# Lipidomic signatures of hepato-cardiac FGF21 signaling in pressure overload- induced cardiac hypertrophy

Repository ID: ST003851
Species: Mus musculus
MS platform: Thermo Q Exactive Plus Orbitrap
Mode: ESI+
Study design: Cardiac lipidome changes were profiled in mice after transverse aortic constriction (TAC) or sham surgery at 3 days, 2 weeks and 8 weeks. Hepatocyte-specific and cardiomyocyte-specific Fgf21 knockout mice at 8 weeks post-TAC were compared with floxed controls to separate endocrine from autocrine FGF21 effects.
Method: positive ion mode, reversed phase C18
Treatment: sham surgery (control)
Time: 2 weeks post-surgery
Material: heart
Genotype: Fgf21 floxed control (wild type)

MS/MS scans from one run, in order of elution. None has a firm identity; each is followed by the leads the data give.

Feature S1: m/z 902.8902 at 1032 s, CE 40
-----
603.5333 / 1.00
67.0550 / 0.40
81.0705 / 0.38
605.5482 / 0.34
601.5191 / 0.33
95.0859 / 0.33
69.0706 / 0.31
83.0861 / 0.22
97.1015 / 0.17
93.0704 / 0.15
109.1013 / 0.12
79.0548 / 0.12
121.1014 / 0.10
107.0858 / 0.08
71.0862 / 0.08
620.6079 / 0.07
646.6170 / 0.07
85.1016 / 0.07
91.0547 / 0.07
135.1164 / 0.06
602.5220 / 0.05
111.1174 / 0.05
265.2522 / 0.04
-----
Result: Fragments with one fitting formula: 121.1014 C9H13+, 111.1174 C8H15+, 109.1013 C8H13+, 107.0858 C8H11+, 97.1015 C7H13+, 95.0859 C7H11+, 93.0704 C7H9+, 91.0547 C7H7+, 85.1016 C6H13+, 83.0861 C6H11+, 81.0705 C6H9+, 79.0548 C6H7+, 71.0862 C5H11+, 69.0706 C5H9+, 67.0550 C5H7+. No confident formula. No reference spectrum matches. The spectrum may be mixed.

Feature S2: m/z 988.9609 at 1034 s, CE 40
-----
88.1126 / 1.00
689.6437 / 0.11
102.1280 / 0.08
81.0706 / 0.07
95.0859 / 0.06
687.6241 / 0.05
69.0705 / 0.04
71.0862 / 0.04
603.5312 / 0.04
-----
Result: Fragments with one fitting formula: 102.1280 C6H16N+, 95.0859 C7H11+, 88.1126 C5H14N+, 81.0706 C6H9+. No confident formula. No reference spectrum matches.

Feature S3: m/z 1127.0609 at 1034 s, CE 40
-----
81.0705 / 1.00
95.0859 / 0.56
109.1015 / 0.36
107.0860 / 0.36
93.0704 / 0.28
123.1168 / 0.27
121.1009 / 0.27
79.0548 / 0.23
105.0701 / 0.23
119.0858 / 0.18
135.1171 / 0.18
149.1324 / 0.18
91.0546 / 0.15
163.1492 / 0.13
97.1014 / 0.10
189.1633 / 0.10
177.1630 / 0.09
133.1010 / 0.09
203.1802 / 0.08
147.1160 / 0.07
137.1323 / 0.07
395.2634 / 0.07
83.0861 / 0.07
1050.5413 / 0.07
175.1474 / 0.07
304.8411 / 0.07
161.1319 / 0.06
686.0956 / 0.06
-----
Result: Tentative composition C80H136NO+.
Candidates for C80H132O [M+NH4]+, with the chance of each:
- 0.29 Dolichol-16, CC(C)=CCCC(C)=CCCC(C)=CCCC(C)=CCCC(C)=CCCC(C)=CCCC(C)=CCCC(C)=CCCC(C)=CCCC(C)=CCCC(C)=CCCC(C)=CCCC(C)=CCCC(C)=CCCC(C)=CCCC(C)CCO
- 0.71 something else
Annotated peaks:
- 203.1802 C15H23+
- 189.1633 C14H21+
- 163.1492 C12H19+
- 149.1324 C11H17+
- 137.1323 C10H17+
- 135.1171 C10H15+
- 133.1010 C10H13+
- 123.1168 C9H15+
- 121.1009 C9H13+
- 119.0858 C9H11+
- 109.1015 C8H13+
- 107.0860 C8H11+
- 105.0701 C8H9+
- 97.1014 C7H13+
- 95.0859 C7H11+
- 93.0704 C7H9+
- 91.0546 C7H7+
- 83.0861 C6H11+
- 81.0705 C6H9+
- 79.0548 C6H7+

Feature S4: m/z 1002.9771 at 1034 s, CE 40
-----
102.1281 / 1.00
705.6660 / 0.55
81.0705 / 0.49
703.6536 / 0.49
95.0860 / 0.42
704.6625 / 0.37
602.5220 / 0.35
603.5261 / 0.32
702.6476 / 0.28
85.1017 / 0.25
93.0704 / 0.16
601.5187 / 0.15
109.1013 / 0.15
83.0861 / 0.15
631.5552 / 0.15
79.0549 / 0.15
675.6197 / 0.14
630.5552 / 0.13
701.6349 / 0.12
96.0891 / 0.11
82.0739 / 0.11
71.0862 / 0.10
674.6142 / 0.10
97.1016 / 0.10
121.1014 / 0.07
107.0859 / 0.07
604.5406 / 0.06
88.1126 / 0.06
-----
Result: Fragments with one fitting formula: 121.1014 C9H13+, 109.1013 C8H13+, 107.0859 C8H11+, 102.1281 C6H16N+, 97.1016 C7H13+, 95.0860 C7H11+, 93.0704 C7H9+, 88.1126 C5H14N+, 85.1017 C6H13+, 83.0861 C6H11+, 81.0705 C6H9+, 79.0549 C6H7+, 71.0862 C5H11+. No confident formula. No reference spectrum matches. The spectrum may be mixed.

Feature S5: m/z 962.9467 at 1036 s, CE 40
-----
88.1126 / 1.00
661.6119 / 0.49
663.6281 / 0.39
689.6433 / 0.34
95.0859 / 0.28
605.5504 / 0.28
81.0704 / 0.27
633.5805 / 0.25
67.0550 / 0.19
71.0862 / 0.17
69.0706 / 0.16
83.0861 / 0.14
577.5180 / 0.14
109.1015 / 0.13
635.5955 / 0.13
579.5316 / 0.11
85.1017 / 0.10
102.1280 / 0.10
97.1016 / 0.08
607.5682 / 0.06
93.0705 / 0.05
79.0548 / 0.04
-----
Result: Fragments with one fitting formula: 109.1015 C8H13+, 102.1280 C6H16N+, 97.1016 C7H13+, 95.0859 C7H11+, 93.0705 C7H9+, 88.1126 C5H14N+, 85.1017 C6H13+, 83.0861 C6H11+, 81.0704 C6H9+, 71.0862 C5H11+, 69.0706 C5H9+, 67.0550 C5H7+. No confident formula. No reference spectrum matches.

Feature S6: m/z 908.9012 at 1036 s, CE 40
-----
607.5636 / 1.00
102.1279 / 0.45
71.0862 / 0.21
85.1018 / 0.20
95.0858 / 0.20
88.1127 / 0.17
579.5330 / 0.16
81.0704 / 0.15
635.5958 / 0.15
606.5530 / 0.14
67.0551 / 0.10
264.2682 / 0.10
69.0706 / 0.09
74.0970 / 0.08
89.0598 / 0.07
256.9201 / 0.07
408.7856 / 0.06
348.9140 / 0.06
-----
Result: Fragments with one fitting formula: 102.1279 C6H16N+, 95.0858 C7H11+, 89.0598 C4H9O2+, 88.1127 C5H14N+, 85.1018 C6H13+, 81.0704 C6H9+, 74.0970 C4H12N+, 71.0862 C5H11+, 69.0706 C5H9+, 67.0551 C5H7+. No confident formula. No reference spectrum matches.

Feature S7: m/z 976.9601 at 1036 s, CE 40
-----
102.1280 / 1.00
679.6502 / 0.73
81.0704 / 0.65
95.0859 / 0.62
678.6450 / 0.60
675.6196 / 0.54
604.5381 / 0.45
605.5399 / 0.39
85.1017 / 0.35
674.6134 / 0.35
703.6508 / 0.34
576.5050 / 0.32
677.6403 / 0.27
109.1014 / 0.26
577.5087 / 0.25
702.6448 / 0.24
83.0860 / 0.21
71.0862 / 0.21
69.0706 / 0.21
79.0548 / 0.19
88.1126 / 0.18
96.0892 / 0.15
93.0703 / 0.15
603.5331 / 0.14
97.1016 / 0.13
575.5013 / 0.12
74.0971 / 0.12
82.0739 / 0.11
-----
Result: Fragments with one fitting formula: 109.1014 C8H13+, 102.1280 C6H16N+, 97.1016 C7H13+, 95.0859 C7H11+, 93.0703 C7H9+, 88.1126 C5H14N+, 85.1017 C6H13+, 83.0860 C6H11+, 81.0704 C6H9+, 79.0548 C6H7+, 74.0971 C4H12N+, 71.0862 C5H11+, 69.0706 C5H9+. No confident formula. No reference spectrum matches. The spectrum may be mixed.

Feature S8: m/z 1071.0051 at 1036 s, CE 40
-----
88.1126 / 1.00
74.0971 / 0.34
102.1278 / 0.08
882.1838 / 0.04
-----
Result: Tentative composition C69H132NO6+.

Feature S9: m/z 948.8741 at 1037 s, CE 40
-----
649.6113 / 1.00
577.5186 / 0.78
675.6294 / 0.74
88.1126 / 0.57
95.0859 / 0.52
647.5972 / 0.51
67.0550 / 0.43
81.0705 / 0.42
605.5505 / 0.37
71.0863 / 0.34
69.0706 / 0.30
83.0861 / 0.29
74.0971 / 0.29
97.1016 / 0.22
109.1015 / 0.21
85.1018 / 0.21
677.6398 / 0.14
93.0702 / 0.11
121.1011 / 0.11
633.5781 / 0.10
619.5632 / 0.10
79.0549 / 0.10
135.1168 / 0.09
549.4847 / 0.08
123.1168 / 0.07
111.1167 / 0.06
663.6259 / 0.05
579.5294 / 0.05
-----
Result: Tentative composition C60H116NO6+. The selected precursor is its M+2 isotope peak. The spectrum may be mixed.

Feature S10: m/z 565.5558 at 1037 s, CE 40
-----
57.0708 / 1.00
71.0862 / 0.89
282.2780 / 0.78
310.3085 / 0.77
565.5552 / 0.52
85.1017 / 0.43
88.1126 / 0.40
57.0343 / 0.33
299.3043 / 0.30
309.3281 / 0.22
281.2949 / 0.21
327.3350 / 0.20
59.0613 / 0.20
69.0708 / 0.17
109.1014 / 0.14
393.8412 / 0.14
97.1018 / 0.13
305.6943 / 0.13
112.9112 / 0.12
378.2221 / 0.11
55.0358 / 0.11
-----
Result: Fragments with one fitting formula: 109.1014 C8H13+, 97.1018 C7H13+, 88.1126 C5H14N+, 85.1017 C6H13+, 71.0862 C5H11+, 69.0708 C5H9+, 59.0613 C2H7N2+, 57.0708 C4H9+, 57.0343 C3H5O+. No confident formula. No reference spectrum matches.

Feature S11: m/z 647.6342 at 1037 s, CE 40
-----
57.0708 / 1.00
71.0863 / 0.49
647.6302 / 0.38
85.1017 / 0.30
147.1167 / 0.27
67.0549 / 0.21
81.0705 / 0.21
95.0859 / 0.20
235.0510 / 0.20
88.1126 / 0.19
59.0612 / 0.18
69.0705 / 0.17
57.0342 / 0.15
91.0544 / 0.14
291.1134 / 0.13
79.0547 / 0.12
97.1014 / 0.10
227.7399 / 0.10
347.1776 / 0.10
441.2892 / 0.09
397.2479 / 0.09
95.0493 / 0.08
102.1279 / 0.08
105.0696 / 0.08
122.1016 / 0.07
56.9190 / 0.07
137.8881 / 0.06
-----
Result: Fragments with one fitting formula: 147.1167 C11H15+, 105.0696 C8H9+, 102.1279 C6H16N+, 97.1014 C7H13+, 95.0859 C7H11+, 91.0544 C7H7+, 88.1126 C5H14N+, 85.1017 C6H13+, 81.0705 C6H9+, 79.0547 C6H7+, 71.0863 C5H11+, 69.0705 C5H9+, 67.0549 C5H7+, 59.0612 C2H7N2+, 57.0708 C4H9+, 57.0342 C3H5O+. No confident formula. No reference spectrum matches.

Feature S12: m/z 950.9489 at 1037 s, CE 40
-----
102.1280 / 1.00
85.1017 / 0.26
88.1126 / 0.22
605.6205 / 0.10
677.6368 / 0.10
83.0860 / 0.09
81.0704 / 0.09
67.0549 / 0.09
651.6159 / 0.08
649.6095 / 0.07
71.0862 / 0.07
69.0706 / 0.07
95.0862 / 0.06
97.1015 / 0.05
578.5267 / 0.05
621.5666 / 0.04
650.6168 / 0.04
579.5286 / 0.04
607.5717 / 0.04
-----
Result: Fragments with one fitting formula: 102.1280 C6H16N+, 97.1015 C7H13+, 95.0862 C7H11+, 88.1126 C5H14N+, 85.1017 C6H13+, 83.0860 C6H11+, 81.0704 C6H9+, 71.0862 C5H11+, 69.0706 C5H9+, 67.0549 C5H7+. No confident formula. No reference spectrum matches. The spectrum may be mixed.

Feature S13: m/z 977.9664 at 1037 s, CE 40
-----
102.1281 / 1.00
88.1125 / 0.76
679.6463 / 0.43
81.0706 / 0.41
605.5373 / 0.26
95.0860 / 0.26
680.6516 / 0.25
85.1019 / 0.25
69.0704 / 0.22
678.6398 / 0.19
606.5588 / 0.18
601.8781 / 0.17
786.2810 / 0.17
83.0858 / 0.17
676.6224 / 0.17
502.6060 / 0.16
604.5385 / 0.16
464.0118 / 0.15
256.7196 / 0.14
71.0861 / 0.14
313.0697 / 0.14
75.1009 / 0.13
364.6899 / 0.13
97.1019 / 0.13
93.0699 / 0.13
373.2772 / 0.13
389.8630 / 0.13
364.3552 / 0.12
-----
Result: Fragments with one fitting formula: 102.1281 C6H16N+, 97.1019 C7H13+, 95.0860 C7H11+, 93.0699 C7H9+, 88.1125 C5H14N+, 85.1019 C6H13+, 83.0858 C6H11+, 81.0706 C6H9+, 71.0861 C5H11+, 69.0704 C5H9+. No confident formula. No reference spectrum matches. The spectrum may be mixed.

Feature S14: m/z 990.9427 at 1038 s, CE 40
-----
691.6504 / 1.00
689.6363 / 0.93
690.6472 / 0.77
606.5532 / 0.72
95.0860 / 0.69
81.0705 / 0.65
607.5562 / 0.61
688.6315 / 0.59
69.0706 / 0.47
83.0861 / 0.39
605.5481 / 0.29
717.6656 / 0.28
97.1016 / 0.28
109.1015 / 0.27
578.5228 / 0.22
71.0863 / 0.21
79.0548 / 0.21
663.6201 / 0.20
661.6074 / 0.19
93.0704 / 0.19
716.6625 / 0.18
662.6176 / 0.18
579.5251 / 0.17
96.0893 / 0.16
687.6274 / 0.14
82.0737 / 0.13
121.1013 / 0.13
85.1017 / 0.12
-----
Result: Tentative composition C63H124NO6+. Class: Glycerolipids.
Annotated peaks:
- 717.6656 C46H87NO4+•
- 689.6363 C44H83NO4+•
- 121.1013 C9H13+
- 109.1015 C8H13+
- 97.1016 C7H13+
- 95.0860 C7H11+
- 93.0704 C7H9+
- 85.1017 C6H13+
- 83.0861 C6H11+
- 81.0705 C6H9+
- 79.0548 C6H7+
- 71.0863 C5H11+
- 69.0706 C5H9+

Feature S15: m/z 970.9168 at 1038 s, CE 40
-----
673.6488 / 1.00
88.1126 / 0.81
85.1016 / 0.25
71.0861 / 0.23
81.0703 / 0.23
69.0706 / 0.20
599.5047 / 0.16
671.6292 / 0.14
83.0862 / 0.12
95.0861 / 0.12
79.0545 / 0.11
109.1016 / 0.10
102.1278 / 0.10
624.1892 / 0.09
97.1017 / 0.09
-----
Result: Tentative composition C63H120NO5+. This ion alone may not settle the call.
Annotated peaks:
- 673.6488 C45H85O3+
- 109.1016 C8H13+
- 102.1278 C6H16N+
- 97.1017 C7H13+
- 95.0861 C7H11+
- 88.1126 C5H14N+
- 85.1016 C6H13+
- 83.0862 C6H11+
- 81.0703 C6H9+
- 79.0545 C6H7+
- 71.0861 C5H11+
- 69.0706 C5H9+

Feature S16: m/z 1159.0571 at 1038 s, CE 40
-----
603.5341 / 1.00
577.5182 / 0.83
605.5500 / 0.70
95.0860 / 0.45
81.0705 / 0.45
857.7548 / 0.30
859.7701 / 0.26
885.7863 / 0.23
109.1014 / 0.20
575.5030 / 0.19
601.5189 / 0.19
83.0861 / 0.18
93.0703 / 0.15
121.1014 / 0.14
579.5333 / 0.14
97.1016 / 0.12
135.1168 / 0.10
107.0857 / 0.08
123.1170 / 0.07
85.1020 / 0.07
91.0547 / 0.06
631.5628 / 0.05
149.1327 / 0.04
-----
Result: Composition C73H140NO8+; not identified further. Much of the strong signal is not assigned to this ion.

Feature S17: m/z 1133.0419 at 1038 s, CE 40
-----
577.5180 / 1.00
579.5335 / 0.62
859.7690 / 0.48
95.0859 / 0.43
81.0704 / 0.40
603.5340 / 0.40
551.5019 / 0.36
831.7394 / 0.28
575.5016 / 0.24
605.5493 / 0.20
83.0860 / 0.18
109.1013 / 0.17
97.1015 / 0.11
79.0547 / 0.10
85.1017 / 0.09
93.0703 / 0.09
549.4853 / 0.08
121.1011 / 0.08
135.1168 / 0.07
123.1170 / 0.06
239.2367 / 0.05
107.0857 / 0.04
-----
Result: Tentative composition C71H138NO8+. Much of the strong signal is not assigned to this ion.

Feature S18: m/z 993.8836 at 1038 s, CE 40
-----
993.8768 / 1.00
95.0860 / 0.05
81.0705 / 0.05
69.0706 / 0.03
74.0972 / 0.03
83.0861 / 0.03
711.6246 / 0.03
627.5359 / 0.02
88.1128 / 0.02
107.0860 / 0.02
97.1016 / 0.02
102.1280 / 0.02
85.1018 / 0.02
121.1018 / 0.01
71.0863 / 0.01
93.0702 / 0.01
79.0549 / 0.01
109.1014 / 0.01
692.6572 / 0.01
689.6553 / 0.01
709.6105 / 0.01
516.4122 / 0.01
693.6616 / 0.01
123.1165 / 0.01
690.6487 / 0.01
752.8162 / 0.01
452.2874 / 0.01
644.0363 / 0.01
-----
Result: Fragments with one fitting formula: 123.1165 C9H15+, 121.1018 C9H13+, 109.1014 C8H13+, 107.0860 C8H11+, 102.1280 C6H16N+, 97.1016 C7H13+, 95.0860 C7H11+, 93.0702 C7H9+, 88.1128 C5H14N+, 85.1018 C6H13+, 83.0861 C6H11+, 81.0705 C6H9+, 79.0549 C6H7+, 74.0972 C4H12N+, 71.0863 C5H11+, 69.0706 C5H9+. No confident formula. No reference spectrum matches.

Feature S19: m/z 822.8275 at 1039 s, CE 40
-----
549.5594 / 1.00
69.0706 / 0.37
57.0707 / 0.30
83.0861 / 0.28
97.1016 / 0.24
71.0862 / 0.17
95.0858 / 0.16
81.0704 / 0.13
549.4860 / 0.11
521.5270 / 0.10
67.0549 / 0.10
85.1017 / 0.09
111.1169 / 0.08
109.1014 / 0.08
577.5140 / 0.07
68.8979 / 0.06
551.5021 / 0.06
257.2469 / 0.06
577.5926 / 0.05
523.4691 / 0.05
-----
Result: Fragments with one fitting formula: 111.1169 C8H15+, 109.1014 C8H13+, 97.1016 C7H13+, 95.0858 C7H11+, 85.1017 C6H13+, 83.0861 C6H11+, 81.0704 C6H9+, 71.0862 C5H11+, 69.0706 C5H9+, 67.0549 C5H7+, 57.0707 C4H9+. No confident formula. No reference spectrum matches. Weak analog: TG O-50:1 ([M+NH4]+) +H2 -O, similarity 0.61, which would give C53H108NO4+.
